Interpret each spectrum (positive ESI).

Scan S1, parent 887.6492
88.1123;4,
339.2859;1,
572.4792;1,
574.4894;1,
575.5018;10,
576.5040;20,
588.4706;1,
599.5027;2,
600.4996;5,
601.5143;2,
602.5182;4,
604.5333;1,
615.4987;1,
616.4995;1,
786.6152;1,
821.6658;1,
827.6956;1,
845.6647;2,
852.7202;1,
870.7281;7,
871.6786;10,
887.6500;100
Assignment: Best ion formula, uncertain: C55H92KO6+. Retention 9.7 min.
Annotated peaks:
  887.6500 precursor
  821.6658 C53H89O6+
  615.4987 C39H67O5+
  602.5182 C41H71K+•
  600.4996 C41H69K+•
  599.5027 C39H67O4+
  576.5040 C39H69K+•
  575.5018 C37H67O4+

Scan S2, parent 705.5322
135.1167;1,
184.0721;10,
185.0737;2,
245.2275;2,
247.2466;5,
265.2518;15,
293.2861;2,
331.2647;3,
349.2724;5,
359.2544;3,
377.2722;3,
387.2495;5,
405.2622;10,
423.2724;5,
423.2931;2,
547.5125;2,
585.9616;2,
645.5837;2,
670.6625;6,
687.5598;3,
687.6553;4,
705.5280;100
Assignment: Fragments with one fitting formula: 135.1167 C10H15+. Retention 9.6 min.

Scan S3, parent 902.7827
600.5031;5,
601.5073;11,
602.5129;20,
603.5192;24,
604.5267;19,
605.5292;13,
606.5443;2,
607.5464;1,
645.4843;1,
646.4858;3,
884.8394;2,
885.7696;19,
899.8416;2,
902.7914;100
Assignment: Best ion formula, uncertain: C56H104NO7+. This ion alone may not settle the call. Confidence 0.52. Retention 10.2 min.
Annotated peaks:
  606.5443 C38H72NO4+
  603.5192 C35H71O7+
  602.5129 C38H68NO4+
  601.5073 C38H67NO4+•

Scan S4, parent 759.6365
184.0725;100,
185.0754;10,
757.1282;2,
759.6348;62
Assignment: Likely formula C43H87N2O6P ([M+H]+, ion C43H88N2O6P+). Class: Sphingolipids. Confidence 0.91. Retention 8.8 min.
Annotated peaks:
  759.6348 precursor
  184.0725 C5H15NO4P+

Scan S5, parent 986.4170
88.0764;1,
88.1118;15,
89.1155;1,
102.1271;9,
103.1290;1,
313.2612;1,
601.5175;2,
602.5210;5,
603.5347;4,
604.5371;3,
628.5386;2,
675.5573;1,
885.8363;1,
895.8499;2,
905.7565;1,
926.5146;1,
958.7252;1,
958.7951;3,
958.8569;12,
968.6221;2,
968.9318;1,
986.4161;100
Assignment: Fragments with one fitting formula: 102.1271 C6H16N+, 88.1118 C5H14N+, 88.0764 C4H10NO+. Retention 10.4 min.

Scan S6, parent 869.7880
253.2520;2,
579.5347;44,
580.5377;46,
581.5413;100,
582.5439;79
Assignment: Best ion formula, uncertain: C55H106NaO5+. This ion alone may not settle the call. Retention 11.2 min.

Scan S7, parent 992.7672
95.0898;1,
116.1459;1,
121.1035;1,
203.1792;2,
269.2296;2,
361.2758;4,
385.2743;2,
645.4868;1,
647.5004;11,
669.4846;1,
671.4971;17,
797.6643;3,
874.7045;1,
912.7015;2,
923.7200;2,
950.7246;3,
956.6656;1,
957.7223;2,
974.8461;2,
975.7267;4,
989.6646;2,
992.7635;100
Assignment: Ion formula C65H102NO6+; adduct and structure open. Retention 9.9 min.

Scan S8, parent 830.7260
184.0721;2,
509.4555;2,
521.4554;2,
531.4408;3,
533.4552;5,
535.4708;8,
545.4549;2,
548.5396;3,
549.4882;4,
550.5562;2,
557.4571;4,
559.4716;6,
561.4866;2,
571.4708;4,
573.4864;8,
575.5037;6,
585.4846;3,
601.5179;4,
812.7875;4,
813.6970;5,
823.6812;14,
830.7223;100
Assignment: Ion formula C52H96NO6+; adduct and structure open. Class: Glycerolipids. Confidence 0.99. Retention 9.9 min.
Annotated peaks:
  830.7223 precursor
  813.6970 C52H93O6+
  601.5179 C39H69O4+
  585.4846 C38H65O4+
  575.5037 C37H67O4+
  573.4864 C37H65O4+
  571.4708 C37H63O4+
  561.4866 C36H65O4+
  559.4716 C36H63O4+
  557.4571 C36H61O4+
  550.5562 C36H72NO2+
  549.4882 C35H65O4+
  548.5396 C36H70NO2+
  545.4549 C35H61O4+
  535.4708 C34H63O4+
  533.4552 C34H61O4+
  531.4408 C34H59O4+
  521.4554 C33H61O4+
  509.4555 C32H61O4+
  184.0721 C9H12O4+•

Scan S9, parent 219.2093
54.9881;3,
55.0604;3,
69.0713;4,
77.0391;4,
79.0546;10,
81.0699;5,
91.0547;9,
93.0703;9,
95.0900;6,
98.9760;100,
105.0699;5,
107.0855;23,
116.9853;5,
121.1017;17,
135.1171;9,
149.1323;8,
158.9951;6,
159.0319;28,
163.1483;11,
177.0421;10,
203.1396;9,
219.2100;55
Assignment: Best ion formula, uncertain: C16H27+. Much of the strong signal is not assigned to this ion. Retention 10.5 min.

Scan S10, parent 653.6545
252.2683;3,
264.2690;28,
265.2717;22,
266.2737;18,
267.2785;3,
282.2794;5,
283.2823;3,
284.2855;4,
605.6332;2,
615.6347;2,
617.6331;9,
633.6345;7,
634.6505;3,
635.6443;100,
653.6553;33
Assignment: Precursor loses H2O to 635.6443. Candidate ion formulas, none certain: C41H85N2O3+, score 0.95. Top candidate: [M+H]+ of C41H84N2O3. Under C41H85N2O3+: fragments: 635.6443 C41H83N2O2+, 617.6331 C41H81N2O+, 282.2794 C18H36NO+, 264.2690 C18H34N+. Retention 8.9 min.

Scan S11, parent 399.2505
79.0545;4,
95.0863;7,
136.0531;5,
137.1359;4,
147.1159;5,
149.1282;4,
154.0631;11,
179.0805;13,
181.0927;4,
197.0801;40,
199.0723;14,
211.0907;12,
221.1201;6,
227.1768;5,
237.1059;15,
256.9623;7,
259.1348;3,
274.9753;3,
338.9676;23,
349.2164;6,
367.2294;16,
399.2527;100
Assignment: Best ion formula, uncertain: C25H35O4+. A better scan would help confirm this. Retention 10.0 min.

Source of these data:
Species: Homo sapiens
Preparation in this study: Serum lipid extraction.
Study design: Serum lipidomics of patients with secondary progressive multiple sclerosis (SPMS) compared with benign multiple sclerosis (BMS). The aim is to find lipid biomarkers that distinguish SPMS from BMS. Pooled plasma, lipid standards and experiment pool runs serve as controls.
Method: LC-QTOF positive mode
Clinical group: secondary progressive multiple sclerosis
Material: serum
Title: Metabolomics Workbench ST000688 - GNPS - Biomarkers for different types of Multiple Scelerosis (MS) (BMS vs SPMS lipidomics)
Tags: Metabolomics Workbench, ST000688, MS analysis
